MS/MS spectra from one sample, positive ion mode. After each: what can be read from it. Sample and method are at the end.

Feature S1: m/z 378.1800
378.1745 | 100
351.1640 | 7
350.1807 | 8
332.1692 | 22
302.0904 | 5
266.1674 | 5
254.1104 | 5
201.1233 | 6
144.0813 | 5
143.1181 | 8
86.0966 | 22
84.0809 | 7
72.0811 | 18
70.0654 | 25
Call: Small ions: 144.0813 C10H10N+, 86.0966 C5H12N+, 84.0809 C5H10N+, 72.0811 C4H10N+, 70.0654 C4H8N+. Often a marker: 86.0966 (leucine or isoleucine immonium), 84.0809 (lysine or pipecolate immonium), 70.0654 (proline immonium); isomers are possible. No formula scored well. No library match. Retention 1.3 min.

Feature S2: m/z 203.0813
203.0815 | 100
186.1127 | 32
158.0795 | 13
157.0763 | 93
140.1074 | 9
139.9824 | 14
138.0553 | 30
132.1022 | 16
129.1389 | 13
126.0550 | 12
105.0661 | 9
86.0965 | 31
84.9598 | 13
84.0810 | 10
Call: C11H11N2O2+; most likely C11H10N2O2 as [M+H]+. No structure assigned. Retention 1.2 min.

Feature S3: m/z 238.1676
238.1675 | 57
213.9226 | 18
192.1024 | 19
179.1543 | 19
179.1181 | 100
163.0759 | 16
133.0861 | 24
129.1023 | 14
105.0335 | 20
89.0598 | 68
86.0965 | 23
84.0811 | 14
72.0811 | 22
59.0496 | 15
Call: Ion formula probably C11H20N5O+. The call may need more than this one scan. Retention 1.2 min.
Peak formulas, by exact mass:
  238.1675 C11H20N5O+ precursor
  179.1181 C10H15N2O+ loss of CH5N3
  129.1023 C6H13N2O+
  105.0335 C7H5O+
  86.0965 C5H12N+
  84.0811 C5H10N+
  72.0811 C4H10N+
  59.0496 C3H7O+
Possible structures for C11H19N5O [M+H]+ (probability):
  25% Argvalin, CC(C)c1ncc(CCCN=C(N)N)[nH]c1=O
  75% something else

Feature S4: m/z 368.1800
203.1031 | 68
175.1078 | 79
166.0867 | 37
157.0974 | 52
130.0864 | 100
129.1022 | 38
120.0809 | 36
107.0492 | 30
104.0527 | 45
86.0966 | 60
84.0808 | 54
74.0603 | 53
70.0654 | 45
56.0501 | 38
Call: [M+H]+ of C17H25N3O6; a weak lead is Thr-Thr-Phe, CC(O)C(N)C(=O)NC(C(=O)NC(Cc1ccccc1)C(=O)O)C(C)O or something close to it. Class: Polypeptides. Retention 1.6 min.
Peak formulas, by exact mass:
  203.1031 C8H15N2O4+
  175.1078 C7H15N2O3+
  166.0867 C9H12NO2+
  157.0974 C7H13N2O2+
  130.0864 C6H12NO2+
  129.1022 C6H13N2O+
  120.0809 C8H10N+
  107.0492 C7H7O+
  86.0966 C5H12N+
  84.0808 C5H10N+
  74.0603 C3H8NO+
  70.0654 C4H8N+
  56.0501 C3H6N+
Possible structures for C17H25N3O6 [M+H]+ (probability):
  67% Thr-Thr-Phe, CC(O)C(N)C(=O)NC(C(=O)NC(Cc1ccccc1)C(=O)O)C(C)O
  33% something else

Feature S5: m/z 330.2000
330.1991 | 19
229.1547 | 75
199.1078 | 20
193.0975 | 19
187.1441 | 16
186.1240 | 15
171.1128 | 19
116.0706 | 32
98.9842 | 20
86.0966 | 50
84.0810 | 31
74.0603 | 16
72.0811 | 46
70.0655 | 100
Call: Ion formula probably C15H28N3O5+. Retention 1.5 min.
Peak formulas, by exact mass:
  330.1991 C15H28N3O5+ precursor
  229.1547 C11H21N2O3+
  199.1078 C9H15N2O3+
  187.1441 C9H19N2O2+
  186.1240 C8H16N3O2+
  171.1128 C8H15N2O2+
  116.0706 C5H10NO2+
  86.0966 C5H12N+
  84.0810 C5H10N+
  74.0603 C3H8NO+
  72.0811 C4H10N+
  70.0655 C4H8N+

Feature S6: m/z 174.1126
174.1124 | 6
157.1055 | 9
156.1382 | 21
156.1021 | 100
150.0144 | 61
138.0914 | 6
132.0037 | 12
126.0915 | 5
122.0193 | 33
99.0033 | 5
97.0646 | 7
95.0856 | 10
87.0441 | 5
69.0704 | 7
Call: Composition C8H16NO3+; not identified further. Some main peaks are unassigned, so the spectrum may be mixed. Retention 1.5 min.

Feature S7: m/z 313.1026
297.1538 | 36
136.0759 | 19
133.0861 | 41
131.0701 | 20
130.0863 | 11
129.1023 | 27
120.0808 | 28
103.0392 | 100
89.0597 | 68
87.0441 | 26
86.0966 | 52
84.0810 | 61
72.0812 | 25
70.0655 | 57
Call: Small ions: 120.0808 C8H10N+, 103.0392 C4H7O3+, 89.0597 C4H9O2+, 87.0441 C4H7O2+, 86.0966 C5H12N+, 84.0810 C5H10N+, 72.0812 C4H10N+, 70.0655 C4H8N+. Often a marker: 120.0808 (phenylalanine immonium), 89.0597 (polyethylene glycol unit), 86.0966 (leucine or isoleucine immonium); isomers are possible. Formula candidates: C13H17N2O7+, score 0.45. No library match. Retention 1.6 min.

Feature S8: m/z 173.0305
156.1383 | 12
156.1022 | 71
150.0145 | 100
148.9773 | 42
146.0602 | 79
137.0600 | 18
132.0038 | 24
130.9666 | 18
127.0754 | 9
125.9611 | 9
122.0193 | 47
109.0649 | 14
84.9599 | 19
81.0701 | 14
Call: No formula scored well. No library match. Retention 1.3 min.

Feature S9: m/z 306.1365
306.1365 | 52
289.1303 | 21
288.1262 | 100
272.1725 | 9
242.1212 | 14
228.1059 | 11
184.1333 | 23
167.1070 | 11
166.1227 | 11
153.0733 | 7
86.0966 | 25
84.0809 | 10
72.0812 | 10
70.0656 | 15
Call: Neutral losses: H2O to 288.1262, CH2O2 + H2O to 242.1212. Formula candidates: C13H24NO5S+, score 0.80. Top candidate: [M+H]+ of C13H23NO5S. Assuming C13H24NO5S+: main product ions: 288.1262 C13H22NO4S+, 242.1212 C12H20NO2S+, 228.1059 C11H18NO2S+, 184.1333 C10H18NO2+, 167.1070 C10H15O2+, 166.1227 C10H16NO+, 153.0733 C9H13S+, 86.0966 C5H12N+, 84.0809 C5H10N+, 72.0812 C4H10N+, 70.0656 C4H8N+. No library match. Retention 1.5 min.

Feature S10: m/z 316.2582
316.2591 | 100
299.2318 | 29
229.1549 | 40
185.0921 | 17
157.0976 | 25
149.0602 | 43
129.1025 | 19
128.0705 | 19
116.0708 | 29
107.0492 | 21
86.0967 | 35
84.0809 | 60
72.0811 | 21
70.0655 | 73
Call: Ion formula probably C16H34N3O3+. Retention 1.4 min.
Peak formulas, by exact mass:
  316.2591 C16H34N3O3+ precursor
  299.2318 C16H31N2O3+ loss of NH3
  229.1549 C11H21N2O3+ loss of C5H13N
  157.0976 C7H13N2O2+
  149.0602 C9H9O2+
  129.1025 C6H13N2O+
  128.0705 C6H10NO2+
  116.0708 C5H10NO2+
  107.0492 C7H7O+
  86.0967 C5H12N+
  84.0809 C5H10N+
  72.0811 C4H10N+
  70.0655 C4H8N+

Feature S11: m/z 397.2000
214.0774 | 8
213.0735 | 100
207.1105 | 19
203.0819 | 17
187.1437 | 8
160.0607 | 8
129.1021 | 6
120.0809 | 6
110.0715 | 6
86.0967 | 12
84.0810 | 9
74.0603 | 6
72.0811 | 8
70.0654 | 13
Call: Small ions: 120.0809 C8H10N+, 86.0967 C5H12N+, 84.0810 C5H10N+, 74.0603 C3H8NO+, 72.0811 C4H10N+, 70.0654 C4H8N+. No formula scored well. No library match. Retention 1.7 min.

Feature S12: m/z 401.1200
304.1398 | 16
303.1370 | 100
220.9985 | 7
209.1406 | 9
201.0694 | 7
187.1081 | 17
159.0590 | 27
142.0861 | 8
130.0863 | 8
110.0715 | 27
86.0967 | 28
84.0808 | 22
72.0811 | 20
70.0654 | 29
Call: Small ions: 86.0967 C5H12N+, 84.0808 C5H10N+, 72.0811 C4H10N+, 70.0654 C4H8N+. Often a marker: 86.0967 (leucine or isoleucine immonium), 84.0808 (lysine or pipecolate immonium), 70.0654 (proline immonium); isomers are possible. No formula scored well. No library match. Retention 1.4 min.

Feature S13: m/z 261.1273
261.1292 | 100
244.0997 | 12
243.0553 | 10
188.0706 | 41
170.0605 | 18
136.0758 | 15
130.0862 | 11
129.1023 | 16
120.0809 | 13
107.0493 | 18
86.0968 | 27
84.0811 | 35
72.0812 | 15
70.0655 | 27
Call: Neutral losses: NH3 to 244.0997. Small ions: 86.0968 C5H12N+, 84.0811 C5H10N+, 72.0812 C4H10N+, 70.0655 C4H8N+. Often a marker: 86.0968 (leucine or isoleucine immonium), 84.0811 (lysine or pipecolate immonium), 70.0655 (proline immonium); isomers are possible. No formula scored well. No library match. Retention 1.6 min.

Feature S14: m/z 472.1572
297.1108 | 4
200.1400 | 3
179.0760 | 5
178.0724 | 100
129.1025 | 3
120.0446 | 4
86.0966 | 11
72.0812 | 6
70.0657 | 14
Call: [M+H]+ of C20H21N7O7; best candidate, uncertain: 10-Formyldihydrofolate, Nc1nc2c(c(=O)[nH]1)N=C(CN(C=O)c1ccc(C(=O)NC(CCC(=O)O)C(=O)O)cc1)CN2. Class: Carboxylic acids and derivatives. Retention 1.5 min.
Peak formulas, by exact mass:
  120.0446 C7H6NO+
  86.0966 C5H12N+
  72.0812 C4H10N+
  70.0657 C4H8N+
Possible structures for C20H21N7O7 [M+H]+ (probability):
  68% 10-Formyldihydrofolate, Nc1nc2c(c(=O)[nH]1)N=C(CN(C=O)c1ccc(C(=O)NC(CCC(=O)O)C(=O)O)cc1)CN2
  7% Nc1nc2c(c(=O)[nH]1)N=C(CNc1ccc(C(=O)NC(CCC(=O)OC=O)C(=O)O)cc1)CN2
  5% Nc1nc2c(c(=O)[nH]1)N(C=O)C(CNc1ccc(C(=O)NC(CCC(=O)O)C(=O)O)cc1)C=N2
  4% Nc1nc2c(c(=O)[nH]1)N=C(CNc1ccc(C(=O)N(C=O)C(CCC(=O)O)C(=O)O)cc1)CN2
  16% something else

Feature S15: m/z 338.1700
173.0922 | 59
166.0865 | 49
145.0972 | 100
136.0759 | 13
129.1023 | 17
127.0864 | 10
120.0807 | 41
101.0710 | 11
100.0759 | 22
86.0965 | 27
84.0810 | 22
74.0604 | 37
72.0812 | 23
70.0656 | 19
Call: [M+H]+ of C16H23N3O5; a weak lead is Thr-Ala-Phe, CC(NC(=O)C(N)C(C)O)C(=O)NC(Cc1ccccc1)C(=O)O or something close to it. Retention 1.6 min.
Peak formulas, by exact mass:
  173.0922 C7H13N2O3+
  166.0865 C9H12NO2+
  145.0972 C6H13N2O2+
  136.0759 C8H10NO+
  129.1023 C6H13N2O+
  127.0864 C6H11N2O+
  120.0807 C8H10N+
  101.0710 C4H9N2O+
  100.0759 C5H10NO+
  86.0965 C5H12N+
  84.0810 C5H10N+
  74.0604 C3H8NO+
  72.0812 C4H10N+
  70.0656 C4H8N+
Possible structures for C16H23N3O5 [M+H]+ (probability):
  27% Thr-Ala-Phe, CC(NC(=O)C(N)C(C)O)C(=O)NC(Cc1ccccc1)C(=O)O
  5% Ala-Thr-Phe, CC(N)C(=O)NC(C(=O)NC(Cc1ccccc1)C(=O)O)C(C)O
  68% something else

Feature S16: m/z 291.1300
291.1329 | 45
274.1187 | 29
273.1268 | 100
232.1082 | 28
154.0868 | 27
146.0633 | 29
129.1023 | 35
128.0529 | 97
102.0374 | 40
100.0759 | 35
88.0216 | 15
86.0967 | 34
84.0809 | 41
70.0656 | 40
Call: Small ions: 86.0967 C5H12N+, 84.0809 C5H10N+, 70.0656 C4H8N+. Often a marker: 86.0967 (leucine or isoleucine immonium), 84.0809 (lysine or pipecolate immonium), 70.0656 (proline immonium); isomers are possible. No formula scored well. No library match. Retention 1.4 min.

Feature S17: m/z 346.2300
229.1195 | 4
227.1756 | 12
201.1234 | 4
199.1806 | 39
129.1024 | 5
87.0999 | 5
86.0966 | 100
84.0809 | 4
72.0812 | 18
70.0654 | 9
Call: Small ions: 86.0966 C5H12N+, 72.0812 C4H10N+, 70.0654 C4H8N+. Often a marker: 86.0966 (leucine or isoleucine immonium); isomers are possible. No formula scored well. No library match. Retention 1.4 min.

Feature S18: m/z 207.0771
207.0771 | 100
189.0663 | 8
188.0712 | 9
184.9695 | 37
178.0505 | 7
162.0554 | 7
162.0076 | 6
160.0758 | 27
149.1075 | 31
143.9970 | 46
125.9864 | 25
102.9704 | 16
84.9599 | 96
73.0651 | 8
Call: Likely calcium adduct ion: CaC4H15N4O3+. Retention 1.4 min.

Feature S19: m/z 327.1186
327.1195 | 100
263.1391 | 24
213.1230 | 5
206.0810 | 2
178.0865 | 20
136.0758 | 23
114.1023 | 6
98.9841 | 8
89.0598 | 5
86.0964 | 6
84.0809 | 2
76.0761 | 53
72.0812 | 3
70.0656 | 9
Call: Formula candidates: C14H19N2O7+, score 0.87. Top candidate: [M+H]+ of C14H18N2O7. Assuming C14H19N2O7+: assigned ions: 213.1230 C10H17N2O3+, 206.0810 C11H12NO3+, 178.0865 C10H12NO2+, 136.0758 C8H10NO+, 89.0598 C4H9O2+, 86.0964 C5H12N+, 84.0809 C5H10N+, 76.0761 C3H10NO+, 72.0812 C4H10N+, 70.0656 C4H8N+. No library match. Retention 1.2 min.

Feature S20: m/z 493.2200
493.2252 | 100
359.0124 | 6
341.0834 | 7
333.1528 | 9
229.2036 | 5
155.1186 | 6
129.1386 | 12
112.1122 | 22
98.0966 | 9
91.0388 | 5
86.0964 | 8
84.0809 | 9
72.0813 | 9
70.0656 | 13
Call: Small ions: 155.1186 C8H15N2O+, 129.1386 C7H17N2+, 112.1122 C7H14N+, 98.0966 C6H12N+, 91.0388 C3H7O3+, 86.0964 C5H12N+, 84.0809 C5H10N+, 72.0813 C4H10N+, 70.0656 C4H8N+. Often a marker: 86.0964 (leucine or isoleucine immonium), 84.0809 (lysine or pipecolate immonium), 70.0656 (proline immonium); isomers are possible. No formula scored well. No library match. Retention 1.5 min.

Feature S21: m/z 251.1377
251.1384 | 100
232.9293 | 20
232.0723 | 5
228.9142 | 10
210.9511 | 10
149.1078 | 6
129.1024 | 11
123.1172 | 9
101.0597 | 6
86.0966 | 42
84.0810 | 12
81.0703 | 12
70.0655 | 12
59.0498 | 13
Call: C11H20N2NaO3+; most likely C11H20N2O3 as [M+Na]+. No structure assigned. Class: Carboxylic acids and derivatives. This ion alone may not settle the call. Retention 1.4 min.
Peak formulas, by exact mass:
  251.1384 C11H20N2NaO3+ precursor
  149.1078 C9H13N2+
  129.1024 C6H13N2O+
  123.1172 C9H15+
  101.0597 C5H9O2+
  86.0966 C5H12N+
  84.0810 C5H10N+
  81.0703 C6H9+
  70.0655 C4H8N+
  59.0498 C3H7O+

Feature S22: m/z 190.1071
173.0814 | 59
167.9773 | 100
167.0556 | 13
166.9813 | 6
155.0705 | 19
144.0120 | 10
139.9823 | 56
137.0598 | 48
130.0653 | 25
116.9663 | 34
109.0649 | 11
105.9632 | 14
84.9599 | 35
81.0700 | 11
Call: C8H16NO4+; most likely C8H12O4 as [M+NH4]+. No structure assigned. Some main peaks are unassigned, so the spectrum may be mixed. Retention 1.3 min.

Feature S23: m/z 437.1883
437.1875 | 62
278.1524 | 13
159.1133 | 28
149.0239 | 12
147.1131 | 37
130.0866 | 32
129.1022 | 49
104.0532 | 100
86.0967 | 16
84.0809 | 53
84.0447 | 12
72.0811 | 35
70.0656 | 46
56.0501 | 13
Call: Small ions: 86.0967 C5H12N+, 84.0809 C5H10N+, 84.0447 C4H6NO+, 72.0811 C4H10N+, 70.0656 C4H8N+, 56.0501 C3H6N+. Often a marker: 86.0967 (leucine or isoleucine immonium), 84.0809 (lysine or pipecolate immonium), 70.0656 (proline immonium); isomers are possible. No formula scored well. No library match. Retention 1.5 min.

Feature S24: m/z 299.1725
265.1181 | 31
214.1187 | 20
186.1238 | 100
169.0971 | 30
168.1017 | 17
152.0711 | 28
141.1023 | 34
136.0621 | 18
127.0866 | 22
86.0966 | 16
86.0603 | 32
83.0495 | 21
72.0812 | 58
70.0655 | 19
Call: Ion formula probably C16H24N2NaO2+. This ion alone may not settle the call. Retention 1.3 min.
Peak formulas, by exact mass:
  169.0971 C8H13N2O2+
  168.1017 C9H14NO2+
  152.0711 C8H10NO2+
  141.1023 C7H13N2O+
  136.0621 C7H8N2O+•
  127.0866 C6H11N2O+
  86.0966 C5H12N+
  86.0603 C4H8NO+
  83.0495 C5H7O+
  72.0812 C4H10N+
  70.0655 C4H8N+

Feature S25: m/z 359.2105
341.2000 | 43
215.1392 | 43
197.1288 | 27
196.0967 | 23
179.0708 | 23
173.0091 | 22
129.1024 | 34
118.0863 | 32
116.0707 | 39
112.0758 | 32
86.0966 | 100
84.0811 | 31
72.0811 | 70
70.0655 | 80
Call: Neutral losses: H2O to 341.2000. Formula candidates: C16H31N4O3S+, score 0.72. Top candidate: [M+H]+ of C16H30N4O3S. Assuming C16H31N4O3S+: peaks explained: 341.2000 C16H29N4O2S+, 215.1392 C10H19N2O3+, 197.1288 C10H17N2O2+, 196.0967 C10H14NO3+, 179.0708 C10H11O3+, 129.1024 C6H13N2O+, 118.0863 C5H12NO2+, 116.0707 C5H10NO2+, 112.0758 C6H10NO+, 86.0966 C5H12N+, 84.0811 C5H10N+, 72.0811 C4H10N+, 70.0655 C4H8N+. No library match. Retention 1.7 min.

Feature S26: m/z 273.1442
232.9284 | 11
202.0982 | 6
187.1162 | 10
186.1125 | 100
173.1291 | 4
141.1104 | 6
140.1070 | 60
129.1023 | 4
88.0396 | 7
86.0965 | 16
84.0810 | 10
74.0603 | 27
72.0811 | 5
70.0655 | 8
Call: C12H21N2O5+; most likely C12H20N2O5 as [M+H]+. No structure assigned. Class: Carboxylic acids and derivatives. This scan alone may not settle the call. Retention 1.7 min.
Peak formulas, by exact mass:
  186.1125 C9H16NO3+ loss of C3H5NO2
  173.1291 C8H17N2O2+
  140.1070 C8H14NO+
  129.1023 C6H13N2O+
  88.0396 C3H6NO2+
  86.0965 C5H12N+
  84.0810 C5H10N+
  74.0603 C3H8NO+
  72.0811 C4H10N+
  70.0655 C4H8N+

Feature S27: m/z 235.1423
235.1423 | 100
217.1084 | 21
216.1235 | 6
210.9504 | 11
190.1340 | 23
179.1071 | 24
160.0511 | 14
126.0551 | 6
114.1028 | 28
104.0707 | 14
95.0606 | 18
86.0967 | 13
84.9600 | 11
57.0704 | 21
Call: Small ions: 104.0707 C4H10NO2+, 95.0606 C5H7N2+, 86.0967 C5H12N+, 57.0704 C4H9+. Often a marker: 86.0967 (leucine or isoleucine immonium); isomers are possible. No formula scored well. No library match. Retention 1.2 min.

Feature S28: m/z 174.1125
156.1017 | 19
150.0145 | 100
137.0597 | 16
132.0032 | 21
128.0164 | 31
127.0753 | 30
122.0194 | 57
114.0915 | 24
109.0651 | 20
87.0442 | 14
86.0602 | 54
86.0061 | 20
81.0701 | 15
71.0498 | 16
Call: Ion formula probably C8H16NO3+. Some main peaks are unassigned, so the spectrum may be mixed. Retention 1.2 min.

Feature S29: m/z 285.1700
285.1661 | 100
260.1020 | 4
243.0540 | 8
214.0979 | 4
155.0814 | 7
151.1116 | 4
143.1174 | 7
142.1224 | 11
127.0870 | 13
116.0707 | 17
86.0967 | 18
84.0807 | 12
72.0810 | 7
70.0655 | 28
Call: Small ions: 86.0967 C5H12N+, 84.0807 C5H10N+, 72.0810 C4H10N+, 70.0655 C4H8N+. Often a marker: 86.0967 (leucine or isoleucine immonium), 84.0807 (lysine or pipecolate immonium), 70.0655 (proline immonium); isomers are possible. No formula scored well. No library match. Retention 1.5 min.

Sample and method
Source: Rattus norvegicus
Mass spectrometer: Q Exactive
Material: feces
Data set: ONR RatStudy
